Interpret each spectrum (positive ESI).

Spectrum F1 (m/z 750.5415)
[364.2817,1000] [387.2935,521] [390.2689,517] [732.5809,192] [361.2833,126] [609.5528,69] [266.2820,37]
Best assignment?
Best ion formula, uncertain: C43H77NO7P+. RT 3335 s.

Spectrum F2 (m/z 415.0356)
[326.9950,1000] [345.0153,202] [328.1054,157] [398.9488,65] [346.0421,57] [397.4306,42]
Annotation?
Likely inorganic or metal-containing ion. A better scan would help confirm this. RT 3335 s.

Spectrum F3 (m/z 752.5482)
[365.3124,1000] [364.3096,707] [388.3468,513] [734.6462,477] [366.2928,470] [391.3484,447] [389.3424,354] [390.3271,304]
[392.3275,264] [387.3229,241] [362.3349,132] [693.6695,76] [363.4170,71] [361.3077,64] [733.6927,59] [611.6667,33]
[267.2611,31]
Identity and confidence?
Best ion formula, uncertain: C43H77NO7P+. What was isolated is the M+2 isotope of that ion. RT 3335 s.

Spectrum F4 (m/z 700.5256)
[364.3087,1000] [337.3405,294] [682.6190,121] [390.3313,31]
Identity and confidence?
Best ion formula, uncertain: C39H75NO7P+. Class: Glycerophospholipids. A better scan would help confirm this. RT 3337 s.

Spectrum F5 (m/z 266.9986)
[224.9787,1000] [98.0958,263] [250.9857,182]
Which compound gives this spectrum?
Likely inorganic or metal-containing ion. A better scan would help confirm this. RT 3338 s.

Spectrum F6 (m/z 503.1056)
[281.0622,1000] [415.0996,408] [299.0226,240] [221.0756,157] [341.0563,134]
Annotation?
Likely siloxane background ion. A better scan would help confirm this. RT 3339 s.

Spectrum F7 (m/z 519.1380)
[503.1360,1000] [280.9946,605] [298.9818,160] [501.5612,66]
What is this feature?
Likely siloxane background ion. A better scan would help confirm this. RT 3345 s.

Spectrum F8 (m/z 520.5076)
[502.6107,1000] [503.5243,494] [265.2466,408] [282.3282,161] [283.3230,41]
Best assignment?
Best ion formula, uncertain: C34H66NO2+. A better scan would help confirm this. Much of the strong signal is not assigned to this ion. RT 3354 s.

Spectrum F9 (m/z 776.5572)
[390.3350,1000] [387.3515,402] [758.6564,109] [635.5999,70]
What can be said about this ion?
A weak lead: PE O-40:7, C45H78NO7P, [M+H]+. A better scan would help confirm this. RT 3360 s.
Fragment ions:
- 390.3350 = C25H44NO2+

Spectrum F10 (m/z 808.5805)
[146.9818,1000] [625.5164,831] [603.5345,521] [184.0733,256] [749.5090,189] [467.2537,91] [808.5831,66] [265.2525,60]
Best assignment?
A weak lead: PC 36:2, C44H84NO8P, [M+Na]+. A better scan would help confirm this. RT 3360 s.
Fragment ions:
- 146.9818 = C2H5NaO4P+
- 265.2525 = C18H33O+
- 467.2537 = C23H41NaO6P+
- 749.5090 = C41H75NaO8P+ (C3H9N lost)
- 808.5831 = precursor

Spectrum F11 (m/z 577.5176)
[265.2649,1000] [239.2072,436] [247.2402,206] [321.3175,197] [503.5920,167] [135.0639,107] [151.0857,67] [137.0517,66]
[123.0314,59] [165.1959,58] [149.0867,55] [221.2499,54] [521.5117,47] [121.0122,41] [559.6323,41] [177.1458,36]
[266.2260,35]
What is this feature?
The ion is C37H69O4+. A better scan would help confirm this. Much of the strong signal is not assigned to this ion. RT 3361 s.

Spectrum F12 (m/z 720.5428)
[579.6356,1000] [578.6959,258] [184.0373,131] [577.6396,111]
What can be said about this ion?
Best ion formula, uncertain: C39H77NO8P+. What was isolated is the M+2 isotope of that ion. RT 3365 s.

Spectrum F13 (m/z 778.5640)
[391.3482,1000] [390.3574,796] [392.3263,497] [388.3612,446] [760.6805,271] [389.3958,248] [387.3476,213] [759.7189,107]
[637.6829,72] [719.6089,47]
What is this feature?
Best ion formula, uncertain: C45H79NO7P+. What was isolated is the M+2 isotope of that ion. RT 3366 s.

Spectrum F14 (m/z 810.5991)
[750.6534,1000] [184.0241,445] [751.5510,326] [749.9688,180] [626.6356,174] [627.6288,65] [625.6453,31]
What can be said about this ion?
Best ion formula, uncertain: C46H85NO8P+. Much of the strong signal is not assigned to this ion. RT 3371 s.

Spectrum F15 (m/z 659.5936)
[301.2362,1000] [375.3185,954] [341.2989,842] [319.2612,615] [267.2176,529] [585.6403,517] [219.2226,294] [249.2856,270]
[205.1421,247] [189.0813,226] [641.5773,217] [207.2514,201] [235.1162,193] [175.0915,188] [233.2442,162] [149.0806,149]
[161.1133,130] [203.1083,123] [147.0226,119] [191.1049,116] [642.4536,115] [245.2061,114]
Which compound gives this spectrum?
The ion is C43H79O4+. A better scan would help confirm this. RT 3377 s.

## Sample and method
Source: Homo sapiens
Instrument: LTQ Orbitrap Velos
Preparation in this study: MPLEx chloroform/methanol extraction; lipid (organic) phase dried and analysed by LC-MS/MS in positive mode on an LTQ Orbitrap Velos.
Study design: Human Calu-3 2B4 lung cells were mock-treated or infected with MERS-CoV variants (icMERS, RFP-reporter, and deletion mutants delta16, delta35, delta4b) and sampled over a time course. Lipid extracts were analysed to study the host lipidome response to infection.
Method: lipidomics, positive mode
Treatment: MERS-CoV expressing RFP infection
Time: 12 hours
Material: Calu-3 2B4 cells
Study: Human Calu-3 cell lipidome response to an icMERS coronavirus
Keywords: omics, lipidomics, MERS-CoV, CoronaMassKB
